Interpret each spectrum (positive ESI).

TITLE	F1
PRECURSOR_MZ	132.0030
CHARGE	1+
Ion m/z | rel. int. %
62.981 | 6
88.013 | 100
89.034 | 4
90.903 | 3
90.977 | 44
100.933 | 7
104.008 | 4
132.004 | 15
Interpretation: Reads as inorganic or metal-containing ion. A better scan would help confirm this. Confidence 0.78. Elutes at 3.6 min.

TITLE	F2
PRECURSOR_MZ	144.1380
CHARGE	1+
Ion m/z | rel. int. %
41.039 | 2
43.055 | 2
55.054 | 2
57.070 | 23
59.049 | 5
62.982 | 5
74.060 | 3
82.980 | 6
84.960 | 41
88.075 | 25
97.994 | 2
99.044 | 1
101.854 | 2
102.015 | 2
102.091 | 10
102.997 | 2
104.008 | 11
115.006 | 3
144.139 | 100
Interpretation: Fragments: 102.091 C5H12NO+, 88.075 C4H10NO+, 57.070 C4H9+. C8H18NO+; most likely C8H17NO as [M+H]+. No structure assigned. Class: Fatty Acyls. Confidence 0.89. Elutes at 3.7 min.
Chance of each structure for C8H17NO [M+H]+: Octanamide, CCCCCCCC(N)=O, p=50%; 4-ethylhexanamide, CCC(CC)CCC(N)=O, p=3%; not listed, p=47%

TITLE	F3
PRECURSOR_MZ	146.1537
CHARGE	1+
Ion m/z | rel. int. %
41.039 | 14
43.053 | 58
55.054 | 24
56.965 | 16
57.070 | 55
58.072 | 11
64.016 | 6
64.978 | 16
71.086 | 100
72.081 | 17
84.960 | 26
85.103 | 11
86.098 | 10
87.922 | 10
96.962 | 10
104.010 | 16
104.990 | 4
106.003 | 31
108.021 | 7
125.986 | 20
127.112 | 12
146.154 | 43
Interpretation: C8H20NO+; most likely C8H19NO as [M+H]+. No structure assigned. A better scan would help confirm this. Confidence 0.89. Elutes at 3.9 min.
Chance of each structure for C8H19NO [M+H]+: N-(2-ethylhexyl)hydroxylamine, CCCCC(CC)CNO, p=11%; N-octylhydroxylamine, CCCCCCCCNO, p=6%; not listed, p=83%

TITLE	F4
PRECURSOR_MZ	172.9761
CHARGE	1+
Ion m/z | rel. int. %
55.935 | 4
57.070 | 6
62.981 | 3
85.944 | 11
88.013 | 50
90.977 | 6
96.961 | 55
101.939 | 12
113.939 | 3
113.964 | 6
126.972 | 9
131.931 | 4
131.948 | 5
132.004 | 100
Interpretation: Reads as inorganic or metal-containing ion. Confidence 0.80. Elutes at 4.0 min.

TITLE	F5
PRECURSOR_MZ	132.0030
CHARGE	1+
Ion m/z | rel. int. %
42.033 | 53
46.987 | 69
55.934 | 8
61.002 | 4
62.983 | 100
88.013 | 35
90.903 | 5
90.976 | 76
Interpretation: Reads as inorganic or metal-containing ion. Confidence 0.80. Elutes at 4.2 min.

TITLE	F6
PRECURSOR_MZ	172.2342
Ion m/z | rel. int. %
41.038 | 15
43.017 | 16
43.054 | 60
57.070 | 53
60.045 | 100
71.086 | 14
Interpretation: Unassigned. Elutes at 4.3 min.

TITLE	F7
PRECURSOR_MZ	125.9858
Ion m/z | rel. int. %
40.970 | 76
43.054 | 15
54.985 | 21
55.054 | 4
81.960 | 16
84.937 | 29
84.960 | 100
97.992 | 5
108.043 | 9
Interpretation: Reads as inorganic or metal-containing ion. A better scan would help confirm this. Confidence 0.67. Elutes at 4.4 min.

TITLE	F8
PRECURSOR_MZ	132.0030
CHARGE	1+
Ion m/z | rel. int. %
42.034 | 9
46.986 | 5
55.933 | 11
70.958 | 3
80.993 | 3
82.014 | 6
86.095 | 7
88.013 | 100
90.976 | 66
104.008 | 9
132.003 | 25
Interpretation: Reads as inorganic or metal-containing ion. A better scan would help confirm this. Confidence 0.78. Elutes at 4.5 min.

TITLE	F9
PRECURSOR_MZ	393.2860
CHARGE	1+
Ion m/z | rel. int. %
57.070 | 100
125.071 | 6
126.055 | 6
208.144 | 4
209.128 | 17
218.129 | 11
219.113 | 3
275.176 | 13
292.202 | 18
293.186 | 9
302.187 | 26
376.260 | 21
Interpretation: Fragments: 376.260 C21H34N3O3+, 292.202 C16H26N3O2+, 209.128 C11H17N2O2+, 57.070 C4H9+. Likely CC(C)(C)C(=O)Nc1cc(NC(=O)C(C)(C)C)cc(NC(=O)C(C)(C)C)c1 (C21H33N3O3, [M+NH4]+). Confidence 0.71. Elutes at 4.6 min.
Chance of each structure for C21H33N3O3 [M+NH4]+: CC(C)(C)C(=O)Nc1cc(NC(=O)C(C)(C)C)cc(NC(=O)C(C)(C)C)c1, p=71%; CC(C)(C)C(=O)Nc1cccc(NC(=O)C(C)(C)C)c1NC(=O)C(C)(C)C, p=4%; not listed, p=25%

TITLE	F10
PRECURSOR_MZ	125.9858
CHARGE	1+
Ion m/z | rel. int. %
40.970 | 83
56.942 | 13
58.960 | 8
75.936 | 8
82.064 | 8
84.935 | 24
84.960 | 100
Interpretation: Reads as inorganic or metal-containing ion. A better scan would help confirm this. Confidence 0.55. Elutes at 4.8 min.

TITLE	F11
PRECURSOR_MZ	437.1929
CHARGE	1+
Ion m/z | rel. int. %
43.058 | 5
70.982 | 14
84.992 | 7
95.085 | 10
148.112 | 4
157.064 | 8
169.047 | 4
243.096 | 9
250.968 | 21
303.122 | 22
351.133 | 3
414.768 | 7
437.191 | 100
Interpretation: Tentative composition C24H30NaO6+. A better scan would help confirm this. Elutes at 5.0 min.

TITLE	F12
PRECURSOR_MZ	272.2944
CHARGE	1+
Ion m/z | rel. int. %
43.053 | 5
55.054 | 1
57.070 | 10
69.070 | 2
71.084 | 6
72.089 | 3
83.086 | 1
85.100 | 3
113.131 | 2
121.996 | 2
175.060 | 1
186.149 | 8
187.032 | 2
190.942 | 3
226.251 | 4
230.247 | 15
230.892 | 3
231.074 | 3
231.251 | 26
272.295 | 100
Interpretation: Composition C17H38NO+; not identified further. A better scan would help confirm this. Elutes at 5.1 min.

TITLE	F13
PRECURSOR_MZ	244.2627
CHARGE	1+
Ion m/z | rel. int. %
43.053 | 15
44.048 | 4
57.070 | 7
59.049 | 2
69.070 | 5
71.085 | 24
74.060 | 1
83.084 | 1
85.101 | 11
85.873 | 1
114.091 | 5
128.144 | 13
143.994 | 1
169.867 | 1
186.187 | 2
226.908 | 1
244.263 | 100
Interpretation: Assigned ions: 128.144 C8H18N+, 71.085 C5H11+, 43.053 C3H7+. C15H34NO+; most likely C15H33NO as [M+H]+. No structure assigned. Confidence 0.72. Elutes at 5.3 min.

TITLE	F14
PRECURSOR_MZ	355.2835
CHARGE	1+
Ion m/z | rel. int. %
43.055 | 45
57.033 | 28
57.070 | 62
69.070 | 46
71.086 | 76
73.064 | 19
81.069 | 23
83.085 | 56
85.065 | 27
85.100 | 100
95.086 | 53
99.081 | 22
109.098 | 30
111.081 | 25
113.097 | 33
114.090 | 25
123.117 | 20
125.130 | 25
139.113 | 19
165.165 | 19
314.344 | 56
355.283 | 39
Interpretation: Peaks explained: 85.100 C6H13+, 71.086 C5H11+, 57.070 C4H9+. C21H39O4+; most likely C21H38O4 as [M+H]+. No structure assigned. Confidence 0.88. Elutes at 5.5 min.

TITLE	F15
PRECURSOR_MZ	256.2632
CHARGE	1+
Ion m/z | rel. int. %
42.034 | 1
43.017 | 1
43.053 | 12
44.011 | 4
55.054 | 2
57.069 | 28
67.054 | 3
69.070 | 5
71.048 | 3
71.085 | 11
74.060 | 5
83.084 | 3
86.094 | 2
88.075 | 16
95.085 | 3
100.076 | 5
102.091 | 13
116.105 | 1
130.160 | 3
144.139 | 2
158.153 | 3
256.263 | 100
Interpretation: Fragments: 102.091 C5H12NO+, 88.075 C4H10NO+, 71.085 C5H11+, 69.070 C5H9+, 57.069 C4H9+, 43.053 C3H7+. Likely Palmitamide, CCCCCCCCCCCCCCCC(N)=O or a close isomer (C16H33NO, [M+H]+). Class: Fatty Acyls. Confidence 0.84. Elutes at 6.0 min.
Chance of each structure for C16H33NO [M+H]+: Palmitamide, CCCCCCCCCCCCCCCC(N)=O, p=84%; not listed, p=16%

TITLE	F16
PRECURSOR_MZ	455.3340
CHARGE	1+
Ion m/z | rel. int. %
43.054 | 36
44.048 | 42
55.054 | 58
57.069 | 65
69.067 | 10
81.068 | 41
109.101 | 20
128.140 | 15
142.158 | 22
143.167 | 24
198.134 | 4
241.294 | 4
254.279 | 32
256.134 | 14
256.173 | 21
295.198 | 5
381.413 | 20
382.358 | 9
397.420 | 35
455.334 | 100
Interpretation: Small ions: 142.158 C9H20N+, 109.101 C8H13+, 57.069 C4H9+, 55.054 C4H7+, 43.054 C3H7+. Elutes at 6.3 min.

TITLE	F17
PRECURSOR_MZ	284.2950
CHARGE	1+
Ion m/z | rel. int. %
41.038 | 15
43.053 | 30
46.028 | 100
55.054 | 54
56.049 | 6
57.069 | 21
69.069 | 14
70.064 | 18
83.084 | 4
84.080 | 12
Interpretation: Tentative composition C18H38NO+. A better scan would help confirm this. Confidence 0.86. Elutes at 6.8 min.
Chance of each structure for C18H37NO [M+H]+: Dodecanamide, N-hexyl-, CCCCCCCCCCCC(=O)NCCCCCC, p=30%; N-hexadecylacetamide, CCCCCCCCCCCCCCCCNC(C)=O, p=3%; not listed, p=67%

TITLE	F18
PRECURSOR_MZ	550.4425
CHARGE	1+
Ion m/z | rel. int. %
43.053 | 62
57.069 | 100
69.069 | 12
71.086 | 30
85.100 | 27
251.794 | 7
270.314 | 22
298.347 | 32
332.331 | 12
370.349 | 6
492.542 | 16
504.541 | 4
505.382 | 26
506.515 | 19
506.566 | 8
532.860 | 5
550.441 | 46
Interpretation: Candidate ion formulas, none certain: C33H60NO5+ 0.33; C40H56N+ 0.26. Small ions: 85.100 C6H13+, 71.086 C5H11+, 69.069 C5H9+, 57.069 C4H9+, 43.053 C3H7+. Elutes at 7.0 min.

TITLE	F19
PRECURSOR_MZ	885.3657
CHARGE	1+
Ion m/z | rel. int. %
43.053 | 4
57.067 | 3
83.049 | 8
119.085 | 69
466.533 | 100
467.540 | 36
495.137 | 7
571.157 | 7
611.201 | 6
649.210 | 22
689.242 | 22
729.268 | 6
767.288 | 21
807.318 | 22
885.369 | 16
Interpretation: Neutral losses: C6H6 to 807.318. Small ions: 119.085 C9H11+. Elutes at 7.1 min.

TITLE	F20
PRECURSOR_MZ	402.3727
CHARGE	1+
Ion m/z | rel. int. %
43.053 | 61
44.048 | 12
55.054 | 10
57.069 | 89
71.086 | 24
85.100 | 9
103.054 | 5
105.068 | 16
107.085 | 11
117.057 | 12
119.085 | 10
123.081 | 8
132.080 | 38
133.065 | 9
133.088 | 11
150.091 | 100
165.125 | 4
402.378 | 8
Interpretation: Peaks explained: 150.091 C9H12NO+, 57.069 C4H9+. Tentative composition C27H48NO+. Confidence 0.87. Elutes at 7.1 min.

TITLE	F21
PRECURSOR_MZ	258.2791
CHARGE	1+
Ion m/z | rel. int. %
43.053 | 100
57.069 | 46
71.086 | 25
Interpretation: Peaks explained: 71.086 C5H11+, 57.069 C4H9+. Composition C16H36NO+; not identified further. Elutes at 7.2 min.

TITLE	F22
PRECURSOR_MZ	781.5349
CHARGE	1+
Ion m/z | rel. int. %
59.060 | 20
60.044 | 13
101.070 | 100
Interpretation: Small ions: 101.070 C4H9N2O+, 60.044 C2H6NO+, 59.060 C2H7N2+. Elutes at 7.4 min.

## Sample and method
Sample origin: Phaeobacter piscinae
Instrument: 6540 Q-TOF LC/MS
Preparation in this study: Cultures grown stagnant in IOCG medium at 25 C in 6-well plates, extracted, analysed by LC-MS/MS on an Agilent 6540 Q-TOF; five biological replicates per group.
Genome: PRJNA266107
Time: 17 h
Strain: S26
Title: Phaeobacter and mutant time series 17 and 72 hours
